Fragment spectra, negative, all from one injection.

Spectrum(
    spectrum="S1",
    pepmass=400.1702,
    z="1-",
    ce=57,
    peak_list=[(152.7741, 11), (112.9847, 100, "C2F3O2-"), (68.9948, 82, "CF3-"), (60.4720, 10)]
)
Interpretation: Ion C15H25F3N3O6-, likely [M+CF3COO]- of C13H25N3O4; structure open. Likely class: Polypeptides. This ion alone may not settle the call. Eluted at 2.4 min.

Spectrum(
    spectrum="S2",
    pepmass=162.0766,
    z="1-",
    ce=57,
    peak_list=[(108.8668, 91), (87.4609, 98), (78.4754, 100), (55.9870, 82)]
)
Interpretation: Tentative composition C6H12NO4-. This ion alone may not settle the call. Much of the strong signal is not assigned to this ion. Eluted at 2.4 min.

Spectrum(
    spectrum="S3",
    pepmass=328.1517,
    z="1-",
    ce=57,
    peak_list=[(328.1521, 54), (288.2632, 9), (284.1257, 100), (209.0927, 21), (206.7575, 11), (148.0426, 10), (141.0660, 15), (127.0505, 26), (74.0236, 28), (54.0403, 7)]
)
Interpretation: Likely metal adduct ion. Eluted at 2.4 min.

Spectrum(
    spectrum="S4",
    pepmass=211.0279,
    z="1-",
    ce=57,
    peak_list=[(211.0279, 93, "C6H11O6S- (precursor)"), (80.9643, 100, "HO3S- (loss of C6H10O3)"), (79.9564, 34)]
)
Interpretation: Tentative composition C6H11O6S-. Eluted at 2.4 min.

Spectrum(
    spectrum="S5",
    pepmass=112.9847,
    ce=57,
    peak_list=[(112.9848, 4, "C2F3O2- (precursor)"), (68.9948, 100, "CF3- (loss of CO2)")]
)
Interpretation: [M-H]- of C2HF3O2, probably Trifluoroacetic acid, O=C(O)C(F)(F)F. Likely class: Carboxylic acids and derivatives. Eluted at 2.4 min.
Ranked candidates for C2HF3O2 [M-H]-: Trifluoroacetic acid, O=C(O)C(F)(F)F, p=0.82; other, p=0.18

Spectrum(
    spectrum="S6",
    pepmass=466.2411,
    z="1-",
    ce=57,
    peak_list=[(291.1258, 22), (286.1778, 100, "C11H29NO5P- (loss of C6H12O6)"), (219.1545, 26), (150.8416, 21), (129.1028, 29)]
)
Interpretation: Tentative composition C17H41NO11P-. This ion alone may not settle the call. Eluted at 2.4 min.

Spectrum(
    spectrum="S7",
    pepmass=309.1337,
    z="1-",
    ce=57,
    peak_list=[(309.1317, 7, "C11H22ClN4O4- (precursor)"), (273.1571, 100, "C11H21N4O4- (loss of HCl)"), (243.1462, 33, "C10H19N4O3- (loss of CH3ClO)"), (225.1361, 12), (190.9383, 4), (186.1245, 16, "C8H16N3O2- (loss of C3H6ClNO2)"), (169.0990, 4), (114.9326, 4), (73.0397, 7, "C2H5N2O-")]
)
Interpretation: Ion C11H22ClN4O4-, likely [M+Cl]- of C11H22N4O4; structure open. Eluted at 2.4 min.
Ranked candidates for C11H22N4O4 [M+Cl]-: CC(C)CC(NC(=O)C(N)CO)C(=O)NCC(N)=O, p=0.15; CCC(C)C(NC(=O)C(N)CO)C(=O)NCC(N)=O (in silico), p=0.06; other, p=0.79

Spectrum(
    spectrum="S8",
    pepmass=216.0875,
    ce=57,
    peak_list=[(216.0877, 100, "C9H14NO5- (precursor)"), (198.0764, 43, "C9H12NO4- (loss of H2O)"), (186.1448, 11), (177.9023, 21), (172.0970, 41, "C8H14NO3- (loss of CO2)"), (155.0417, 8), (146.0447, 15, "C5H8NO4- (*NC(CCC(=O)O)C(=O)O)"), (128.1069, 24, "C7H14NO- (loss of C2O4)"), (128.0345, 85, "C5H6NO3- (loss of C4H8O2)"), (116.0707, 23, "C5H10NO2- (loss of C4H4O3)"), (112.9744, 8), (102.0551, 79, "C4H8NO2- (loss of C5H6O3)"), (99.9246, 9), (87.0442, 59, "C4H7O2- (loss of C5H7NO3)"), (86.0601, 14, "C4H8NO- (*NC(=O)CCC)")]
)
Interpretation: [M-H]- of C9H15NO5, probably 2-(butanoylamino)pentanedioic acid, CCCC(=O)NC(CCC(=O)O)C(=O)O. Likely class: Carboxylic acids and derivatives. Eluted at 2.5 min.
Ranked candidates for C9H15NO5 [M-H]-: 2-(butanoylamino)pentanedioic acid, CCCC(=O)NC(CCC(=O)O)C(=O)O, p=0.72; 2-(2-methylpropanoylamino)pentanedioic acid, CC(C)C(=O)NC(CCC(=O)O)C(=O)O (in silico), p=0.05; other, p=0.23

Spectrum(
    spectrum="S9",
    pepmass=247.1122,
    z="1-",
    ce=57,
    peak_list=[(247.1122, 100, "C10H19N2O3S- (precursor)"), (242.8735, 1), (234.8957, 1), (206.7599, 1), (203.1220, 2, "C9H19N2OS- (loss of CO2)"), (199.1085, 23, "C9H15N2O3- (loss of CH4S)"), (155.1183, 9, "C8H15N2O- (loss of C2H4O2S)"), (148.0432, 4, "C5H10NO2S- (loss of C5H9NO)"), (141.1025, 11, "C7H13N2O- (loss of C3H6O2S)"), (84.0380, 1), (80.9642, 1, "HO3S- (loss of C10H18N2)")]
)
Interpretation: Likely CSCCC(NC(=O)C(N)C(C)C)C(=O)O or a close isomer (C10H20N2O3S, [M-H]-). Likely class: Carboxylic acids and derivatives. Eluted at 2.4 min.
Ranked candidates for C10H20N2O3S [M-H]-: CSCCC(NC(=O)C(N)C(C)C)C(=O)O, p=0.84; other, p=0.16

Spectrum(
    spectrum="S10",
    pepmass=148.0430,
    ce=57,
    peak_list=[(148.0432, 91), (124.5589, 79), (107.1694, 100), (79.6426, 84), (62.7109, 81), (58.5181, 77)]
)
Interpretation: Tentative composition C5H10NO2S-. A better scan would help confirm this. Much of the strong signal is not assigned to this ion. Eluted at 2.4 min.

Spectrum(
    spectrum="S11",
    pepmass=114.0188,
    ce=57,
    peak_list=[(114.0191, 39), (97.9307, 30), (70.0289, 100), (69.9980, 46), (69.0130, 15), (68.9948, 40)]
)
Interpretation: Ion C4H4NO3-, likely [M-H]- of C4H5NO3; structure open. Eluted at 2.5 min.

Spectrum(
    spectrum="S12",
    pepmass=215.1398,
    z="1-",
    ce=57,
    peak_list=[(215.1398, 100, "C10H19N2O3- (precursor)"), (171.1497, 22, "C9H19N2O- (loss of CO2)"), (171.0774, 2, "C7H11N2O3- (loss of C3H8)"), (158.0823, 1, "C7H12NO3- (loss of C3H7N)"), (116.0707, 17, "C5H10NO2- (loss of C5H9NO)"), (114.0914, 3, "C6H12NO- (loss of C4H7NO2)"), (100.0756, 1, "C5H10NO- (loss of C5H9NO2)"), (89.0234, 2, "C3H5O3- (loss of C7H14N2)"), (74.0237, 2, "C2H4NO2- (loss of C8H15NO)"), (71.0127, 1, "C3H3O2- (loss of C7H16N2O)")]
)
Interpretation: Tentatively Valylvaline, CC(C)C(N)C(=O)NC(C(=O)O)C(C)C or a related isomer (C10H20N2O3, [M-H]-). Likely class: Carboxylic acids and derivatives. The spectrum may be mixed. Eluted at 2.4 min.
Ranked candidates for C10H20N2O3 [M-H]-: Valylvaline, CC(C)C(N)C(=O)NC(C(=O)O)C(C)C, p=0.54; 2-(5-aminopentanoylamino)-3-methylbutanoic acid, CC(C)C(NC(=O)CCCCN)C(=O)O, p=0.08; 3-methyl-2-[[2-(propan-2-ylamino)acetyl]amino]butanoic acid, CC(C)NCC(=O)NC(C(=O)O)C(C)C, p=0.03; other, p=0.35

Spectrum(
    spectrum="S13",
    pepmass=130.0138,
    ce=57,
    peak_list=[(100.0032, 100, "C3H2NO3- (loss of CH2O)"), (99.9249, 19), (86.0239, 12, "C3H4NO2- (loss of CO2)"), (72.0081, 32, "C2H2NO2- (loss of C2H2O2)")]
)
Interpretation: Ion C4H4NO4-, likely [M-H]- of C4H5NO4; structure open. The spectrum may be mixed. Eluted at 2.4 min.

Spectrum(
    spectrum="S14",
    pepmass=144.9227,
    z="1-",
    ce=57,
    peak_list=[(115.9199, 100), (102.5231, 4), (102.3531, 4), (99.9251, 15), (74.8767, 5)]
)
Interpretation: Probably not a sample metabolite as such: iron adduct ion, FeC2HO4-. A better scan would help confirm this. Eluted at 2.5 min.

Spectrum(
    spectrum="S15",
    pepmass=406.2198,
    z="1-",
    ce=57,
    peak_list=[(348.1881, 25), (286.1776, 100, "C11H29NO5P- (loss of C4H8O4)"), (119.0346, 98, "C4H7O4-"), (117.0649, 23), (54.9643, 22)]
)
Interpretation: Tentative composition C15H37NO9P-. A better scan would help confirm this. Eluted at 2.4 min.

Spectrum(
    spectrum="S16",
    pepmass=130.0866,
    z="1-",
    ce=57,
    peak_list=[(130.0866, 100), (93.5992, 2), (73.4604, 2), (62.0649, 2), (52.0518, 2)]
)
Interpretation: Tentative composition C6H12NO2-. A better scan would help confirm this. Eluted at 2.4 min.

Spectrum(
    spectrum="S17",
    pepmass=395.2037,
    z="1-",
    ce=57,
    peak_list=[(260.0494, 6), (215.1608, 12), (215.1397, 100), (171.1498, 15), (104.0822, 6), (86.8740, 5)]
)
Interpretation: Losses from the precursor: C6H12O6 to 215.1397. Formula: undetermined. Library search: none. Eluted at 2.4 min.

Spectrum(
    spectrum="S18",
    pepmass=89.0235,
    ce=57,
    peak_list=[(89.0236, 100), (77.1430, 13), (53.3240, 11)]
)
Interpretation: Tentative composition C3H5O3-. A better scan would help confirm this. Eluted at 2.4 min.

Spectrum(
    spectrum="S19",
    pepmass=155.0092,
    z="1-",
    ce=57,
    peak_list=[(111.0192, 100, "C4H3N2O2- (loss of CO2)")]
)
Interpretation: [M-H]- of C5H4N2O4; best candidate, uncertain: Orotic acid, O=C(O)c1cc(O)nc(O)n1. Likely class: Diazines. Eluted at 2.5 min.
Ranked candidates for C5H4N2O4 [M-H]-: Orotic acid, O=C(O)c1cc(O)nc(O)n1, p=0.56; other, p=0.44

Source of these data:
MS platform: Thermo Q Exactive HF hybrid Orbitrap
Medium: Brain Heart Infusion
Material: bacterial growth medium
Run type: medium control
Dose: 20 µM
Run details: sample source: bacterial growth media; chromatography: HILIC; ACQUITY UPLC BEH Amide (150 x 2.1mm,1.7um)
Dataset: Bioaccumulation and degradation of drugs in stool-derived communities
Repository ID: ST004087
